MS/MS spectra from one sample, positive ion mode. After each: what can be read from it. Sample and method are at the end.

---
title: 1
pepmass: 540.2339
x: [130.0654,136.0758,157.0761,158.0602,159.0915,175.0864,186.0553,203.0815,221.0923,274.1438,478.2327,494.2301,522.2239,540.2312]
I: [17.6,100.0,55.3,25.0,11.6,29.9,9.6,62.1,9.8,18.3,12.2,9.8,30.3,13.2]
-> Ion C28H34N3O8+, likely [M+H]+ of C28H33N3O8; structure open. Class: Carboxylic acids and derivatives. Confidence 0.85. Energy setting: 27.5.
Assigned peaks: 540.2312: precursor; 522.2239: C28H32N3O7+ loss of H2O; 494.2301: C27H32N3O6+ loss of CH2O2; 478.2327: C27H32N3O5+ loss of CH2O3; 274.1438: C16H20NO3+; 221.0923: C11H13N2O3+; 203.0815: C11H11N2O2+; 186.0553: C11H8NO2+; 175.0864: C10H11N2O+; 159.0915: C10H11N2+; 158.0602: C10H8NO+; 157.0761: C10H9N2+; 136.0758: C8H10NO+; 130.0654: C9H8N+

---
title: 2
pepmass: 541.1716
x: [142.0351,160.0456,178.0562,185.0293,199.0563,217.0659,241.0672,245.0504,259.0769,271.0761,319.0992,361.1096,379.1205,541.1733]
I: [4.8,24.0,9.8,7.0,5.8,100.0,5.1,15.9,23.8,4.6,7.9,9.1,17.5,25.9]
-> Neutral losses: C6H10O5 to 379.1205, C12H20O10 to 217.0659. Energy setting: 27.5.

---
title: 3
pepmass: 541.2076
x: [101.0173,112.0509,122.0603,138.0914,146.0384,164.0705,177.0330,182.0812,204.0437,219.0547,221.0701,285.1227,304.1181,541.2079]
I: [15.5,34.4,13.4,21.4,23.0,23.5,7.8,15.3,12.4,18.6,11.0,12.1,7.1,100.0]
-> Small ions: 138.0914 C8H12NO+, 122.0603 C7H8NO+, 112.0509 C4H6N3O+. Energy setting: 27.5.

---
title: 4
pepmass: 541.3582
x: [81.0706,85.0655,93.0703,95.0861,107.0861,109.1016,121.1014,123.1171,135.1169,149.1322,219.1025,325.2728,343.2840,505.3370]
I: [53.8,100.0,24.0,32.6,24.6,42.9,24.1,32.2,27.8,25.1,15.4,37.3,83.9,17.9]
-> Neutral losses: 2 H2O to 505.3370. Small ions: 149.1322 C11H17+, 135.1169 C10H15+, 123.1171 C9H15+, 121.1014 C9H13+, 109.1016 C8H13+, 107.0861 C8H11+, 95.0861 C7H11+, 93.0703 C7H9+, 85.0655 C5H9O+. Energy setting: 27.5.

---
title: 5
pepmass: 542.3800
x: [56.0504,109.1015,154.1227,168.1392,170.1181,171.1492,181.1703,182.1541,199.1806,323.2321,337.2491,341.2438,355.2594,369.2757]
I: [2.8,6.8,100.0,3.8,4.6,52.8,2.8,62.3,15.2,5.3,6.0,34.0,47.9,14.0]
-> Ion C28H52N3O7+, likely [M+H]+ of C28H51N3O7; structure open. Confidence 0.79. Energy setting: 27.5.
Assigned peaks: 369.2757: C20H37N2O4+ loss of C8H15NO3; 355.2594: C19H35N2O4+ loss of C9H17NO3; 341.2438: C18H33N2O4+; 337.2491: C19H33N2O3+; 199.1806: C11H23N2O+; 182.1541: C11H20NO+; 171.1492: C9H19N2O+; 170.1181: C9H16NO2+; 154.1227: C9H16NO+; 109.1015: C8H13+

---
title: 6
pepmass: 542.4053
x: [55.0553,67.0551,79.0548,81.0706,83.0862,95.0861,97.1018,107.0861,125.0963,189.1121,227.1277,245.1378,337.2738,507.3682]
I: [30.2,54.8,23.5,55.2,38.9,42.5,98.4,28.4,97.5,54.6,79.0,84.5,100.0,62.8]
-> Ion formula probably C30H56NO7+. Energy setting: 27.5.
Assigned peaks: 507.3682: C30H51O6+ loss of H2O + NH3; 337.2738: C21H37O3+; 227.1277: C12H19O4+; 189.1121: C9H17O4+; 125.0963: C8H13O+; 107.0861: C8H11+; 97.1018: C7H13+; 95.0861: C7H11+; 83.0862: C6H11+; 81.0706: C6H9+; 79.0548: C6H7+; 67.0551: C5H7+; 55.0553: C4H7+

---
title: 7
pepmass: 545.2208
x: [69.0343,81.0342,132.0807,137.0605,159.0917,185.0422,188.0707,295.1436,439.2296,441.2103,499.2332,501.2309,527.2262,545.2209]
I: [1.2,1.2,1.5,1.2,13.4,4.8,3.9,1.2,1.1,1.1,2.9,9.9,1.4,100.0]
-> Neutral losses: CO2 to 501.2309. Small ions: 159.0917 C10H11N2+, 137.0605 C8H9O2+, 132.0807 C9H10N+. Energy setting: 27.5.

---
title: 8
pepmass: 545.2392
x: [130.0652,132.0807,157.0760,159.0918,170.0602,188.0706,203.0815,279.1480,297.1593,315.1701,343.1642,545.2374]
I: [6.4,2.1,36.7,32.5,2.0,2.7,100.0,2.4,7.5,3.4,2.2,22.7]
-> Small ions: 159.0918 C10H11N2+, 157.0760 C10H9N2+, 130.0652 C9H8N+. Energy setting: 27.5.

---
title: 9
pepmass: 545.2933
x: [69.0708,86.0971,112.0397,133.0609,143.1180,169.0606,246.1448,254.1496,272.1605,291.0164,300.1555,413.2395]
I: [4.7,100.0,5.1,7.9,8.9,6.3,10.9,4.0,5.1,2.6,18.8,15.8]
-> Ion formula probably C23H41N6O9+. The call may need more than this one scan. Confidence 0.54. Energy setting: 27.5.
Assigned peaks: 413.2395: C19H33N4O6+ loss of C4H8N2O3; 300.1555: C13H22N3O5+; 272.1605: C12H22N3O4+; 254.1496: C12H20N3O3+; 246.1448: C10H20N3O4+; 169.0606: C7H9N2O3+; 143.1180: C7H15N2O+; 133.0609: C4H9N2O3+; 112.0397: C5H6NO2+; 86.0971: C5H12N+; 69.0708: C5H9+

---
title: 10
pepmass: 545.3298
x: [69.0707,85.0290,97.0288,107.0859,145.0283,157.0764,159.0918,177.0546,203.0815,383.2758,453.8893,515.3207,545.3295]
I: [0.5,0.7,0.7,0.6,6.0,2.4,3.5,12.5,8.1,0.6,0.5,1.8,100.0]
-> Neutral losses: CH2O to 515.3207. Small ions: 159.0918 C10H11N2+, 157.0764 C10H9N2+, 97.0288 C5H5O2+, 85.0290 C4H5O2+. Energy setting: 27.5.

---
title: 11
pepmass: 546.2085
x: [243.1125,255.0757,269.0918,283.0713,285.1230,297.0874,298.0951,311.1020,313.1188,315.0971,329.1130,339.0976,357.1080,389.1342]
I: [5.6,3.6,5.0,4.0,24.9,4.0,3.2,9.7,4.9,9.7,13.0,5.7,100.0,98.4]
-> Ranked ion formulas (unconfirmed): C26H32N3O10+ (92% of fragment height). Energy setting: 27.5.

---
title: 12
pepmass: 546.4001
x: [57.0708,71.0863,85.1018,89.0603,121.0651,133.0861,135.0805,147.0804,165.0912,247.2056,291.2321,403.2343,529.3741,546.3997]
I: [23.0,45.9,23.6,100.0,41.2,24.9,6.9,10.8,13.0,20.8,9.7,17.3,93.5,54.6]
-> Tentatively CCCCCCCCCc1ccc(OCCOCCOCCOCCOCCOCCOCCO)cc1 (C29H52O8, [M+NH4]+). Confidence 0.56. Energy setting: 27.5.
Ranked candidates for C29H52O8 [M+NH4]+: 56% CCCCCCCCCc1ccc(OCCOCCOCCOCCOCCOCCOCCO)cc1; 9% CCCCCCC(C)(C)c1ccc(OCCOCCOCCOCCOCCOCCOCCO)cc1; 4% CCC(C)CCC(CC)c1ccc(OCCOCCOCCOCCOCCOCCOCCO)cc1; 31% other
Assigned peaks: 546.3997: precursor; 529.3741: C29H53O8+ loss of NH3; 403.2343: C20H35O8+ loss of C9H21N; 291.2321: C19H31O2+; 247.2056: C17H27O+; 165.0912: C10H13O2+; 147.0804: C10H11O+; 135.0805: C9H11O+; 121.0651: C8H9O+; 85.1018: C6H13+; 71.0863: C5H11+; 57.0708: C4H9+

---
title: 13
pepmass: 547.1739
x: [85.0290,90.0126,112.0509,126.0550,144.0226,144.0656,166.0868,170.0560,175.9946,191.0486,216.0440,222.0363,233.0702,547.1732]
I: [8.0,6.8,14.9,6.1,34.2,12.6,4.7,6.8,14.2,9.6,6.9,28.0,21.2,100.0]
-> Small ions: 170.0560 C6H8N3O3+, 166.0868 C9H12NO2+, 144.0656 C6H10NO3+, 126.0550 C6H8NO2+, 112.0509 C4H6N3O+, 85.0290 C4H5O2+. Energy setting: 27.5.

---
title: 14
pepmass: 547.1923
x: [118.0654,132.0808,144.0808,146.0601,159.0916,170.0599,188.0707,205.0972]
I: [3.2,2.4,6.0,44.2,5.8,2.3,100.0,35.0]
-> Ranked ion formulas (unconfirmed): C26H31N2O11+ (100% of fragment height). Under C26H31N2O11+: peaks explained: 205.0972 C11H13N2O2+, 188.0707 C11H10NO2+, 159.0916 C10H11N2+, 146.0601 C9H8NO+, 144.0808 C10H10N+. Energy setting: 27.5.

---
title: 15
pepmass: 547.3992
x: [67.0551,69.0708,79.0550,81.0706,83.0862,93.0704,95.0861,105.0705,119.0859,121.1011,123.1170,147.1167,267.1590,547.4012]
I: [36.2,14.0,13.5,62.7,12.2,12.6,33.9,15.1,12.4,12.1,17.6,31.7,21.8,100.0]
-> Ion formula probably C33H55O6+. Confidence 0.85. Energy setting: 27.5.
Assigned peaks: 547.4012: precursor; 267.1590: C15H23O4+; 147.1167: C11H15+; 123.1170: C9H15+; 121.1011: C9H13+; 119.0859: C9H11+; 105.0705: C8H9+; 95.0861: C7H11+; 93.0704: C7H9+; 83.0862: C6H11+; 81.0706: C6H9+; 79.0550: C6H7+; 69.0708: C5H9+; 67.0551: C5H7+

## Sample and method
Study organism: Astragalus membranaceus
Mass spectrometer: Q Exactive
Data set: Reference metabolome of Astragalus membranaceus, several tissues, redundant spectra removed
